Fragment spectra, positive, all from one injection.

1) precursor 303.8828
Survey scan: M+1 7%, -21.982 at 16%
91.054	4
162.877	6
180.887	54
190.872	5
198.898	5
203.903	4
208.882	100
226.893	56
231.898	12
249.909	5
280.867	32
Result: Reads as inorganic or metal-containing ion. Estimated probability 0.80. Observed at 7.7 min. CE 35.

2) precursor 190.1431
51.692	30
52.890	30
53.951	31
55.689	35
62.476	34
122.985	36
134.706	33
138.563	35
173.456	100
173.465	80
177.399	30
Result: The ion is C9H20NO3+. A better scan would help confirm this. Some main peaks are unassigned, so the spectrum may be mixed. Observed at 7.2 min. CE 35.

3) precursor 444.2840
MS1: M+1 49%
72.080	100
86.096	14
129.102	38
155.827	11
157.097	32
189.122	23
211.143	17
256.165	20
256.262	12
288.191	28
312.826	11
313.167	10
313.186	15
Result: Tentative formulas, best first: C25H38N3O4+ (score 0.87, explains 78%). The first would be C25H37N3O4 as [M+H]+. Assuming C25H38N3O4+: main product ions: 288.191 C13H26N3O4+, 256.165 C12H22N3O3+, 211.143 C11H19N2O2+, 189.122 C8H17N2O3+, 157.097 C7H13N2O2+, 129.102 C6H13N2O+, 86.096 C5H12N+, 72.080 C4H10N+. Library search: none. Observed at 7.8 min. CE 35.

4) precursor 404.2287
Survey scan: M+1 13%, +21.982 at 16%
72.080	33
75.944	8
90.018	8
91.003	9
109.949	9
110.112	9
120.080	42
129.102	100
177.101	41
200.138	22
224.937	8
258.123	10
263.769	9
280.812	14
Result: Formula: undetermined. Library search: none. Observed at 7.4 min. CE 35.

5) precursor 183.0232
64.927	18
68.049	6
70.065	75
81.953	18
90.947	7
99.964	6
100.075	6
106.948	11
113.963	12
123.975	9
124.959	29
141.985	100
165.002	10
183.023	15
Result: Reads as inorganic or metal-containing ion. Estimated probability 0.80. Observed at 7.3 min. CE 35.

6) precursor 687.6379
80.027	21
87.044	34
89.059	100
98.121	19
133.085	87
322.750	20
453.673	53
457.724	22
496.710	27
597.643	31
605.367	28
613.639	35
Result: Formula: undetermined. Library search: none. The spectrum may be mixed. Observed at 7.3 min. CE 35.

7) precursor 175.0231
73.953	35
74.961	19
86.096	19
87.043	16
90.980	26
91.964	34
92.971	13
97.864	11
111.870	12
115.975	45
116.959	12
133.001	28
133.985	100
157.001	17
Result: Reads as inorganic or metal-containing ion. Estimated probability 0.80. Observed at 7.3 min. CE 35.

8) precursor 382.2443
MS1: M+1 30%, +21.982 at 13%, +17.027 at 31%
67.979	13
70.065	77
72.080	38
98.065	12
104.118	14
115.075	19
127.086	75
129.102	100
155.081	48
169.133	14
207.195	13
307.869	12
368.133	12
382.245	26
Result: Formula: undetermined. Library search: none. Observed at 7.7 min. CE 35.

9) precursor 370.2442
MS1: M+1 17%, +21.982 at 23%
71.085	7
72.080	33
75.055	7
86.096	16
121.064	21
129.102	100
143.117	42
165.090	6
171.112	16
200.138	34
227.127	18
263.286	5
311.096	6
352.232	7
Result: Formula: undetermined. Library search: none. Observed at 7.4 min. CE 35.

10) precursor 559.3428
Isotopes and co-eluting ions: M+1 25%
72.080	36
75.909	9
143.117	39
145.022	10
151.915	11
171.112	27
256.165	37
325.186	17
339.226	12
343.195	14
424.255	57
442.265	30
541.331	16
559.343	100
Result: Likely formula C25H46N6O8 ([M+H]+, ion C25H47N6O8+). Estimated probability 0.85. Observed at 7.2 min. CE 35.
Peaks:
  72.080 C4H10N+
  143.117 C7H15N2O+
  171.112 C8H15N2O2+
  256.165 C12H22N3O3+
  325.186 C15H25N4O4+
  339.226 C18H31N2O4+
  343.195 C15H27N4O5+
  442.265 C20H36N5O6+ (loss of C5H11NO2)
  541.331 C25H45N6O7+ (loss of H2O)
  559.343 C25H47N6O8+ precursor

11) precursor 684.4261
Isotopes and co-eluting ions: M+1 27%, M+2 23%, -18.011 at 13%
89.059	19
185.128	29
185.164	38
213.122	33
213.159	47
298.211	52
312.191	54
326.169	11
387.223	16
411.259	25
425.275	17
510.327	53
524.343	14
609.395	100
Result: Losses from the precursor: C2H5NO2 to 609.395. Formula: undetermined. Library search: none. Observed at 7.4 min. CE 35.

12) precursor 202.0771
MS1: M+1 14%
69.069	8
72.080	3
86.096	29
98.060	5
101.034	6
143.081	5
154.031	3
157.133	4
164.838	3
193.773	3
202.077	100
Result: Formula: undetermined. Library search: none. Observed at 7.5 min. CE 35.

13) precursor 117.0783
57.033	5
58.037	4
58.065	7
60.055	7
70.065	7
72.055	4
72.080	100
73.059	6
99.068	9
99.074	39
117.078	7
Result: Formula: undetermined. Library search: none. The spectrum may be mixed. Observed at 7.4 min. CE 35.

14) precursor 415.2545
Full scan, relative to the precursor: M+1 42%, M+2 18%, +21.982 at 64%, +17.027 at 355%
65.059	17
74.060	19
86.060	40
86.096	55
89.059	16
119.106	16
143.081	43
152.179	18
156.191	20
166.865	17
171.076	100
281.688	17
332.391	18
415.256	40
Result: Likely formula C19H34N4O6 ([M+H]+, ion C19H35N4O6+). A better scan would help confirm this. Estimated probability 0.84. Observed at 7.6 min. CE 35.
Peaks:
  74.060 C3H8NO+
  86.060 C4H8NO+
  86.096 C5H12N+
  89.059 C4H9O2+
  119.106 C6H15O2+
  143.081 C6H11N2O2+
  171.076 C7H11N2O3+
  415.256 C19H35N4O6+ precursor

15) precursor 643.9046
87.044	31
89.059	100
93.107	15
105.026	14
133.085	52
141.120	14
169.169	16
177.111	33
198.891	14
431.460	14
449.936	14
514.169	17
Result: Formula: undetermined. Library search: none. The spectrum may be mixed. Observed at 7.2 min. CE 35.

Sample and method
Sample origin: Homo sapiens
Acquired on: Obitrap ID-X Tribrid
Material: tibial bone
Clinical group: deceased body donor
Time: 834 days post-mortem
Decomposition stage: Skeletonised
Method: HILIC, positive ESI, metabolomics
Dataset: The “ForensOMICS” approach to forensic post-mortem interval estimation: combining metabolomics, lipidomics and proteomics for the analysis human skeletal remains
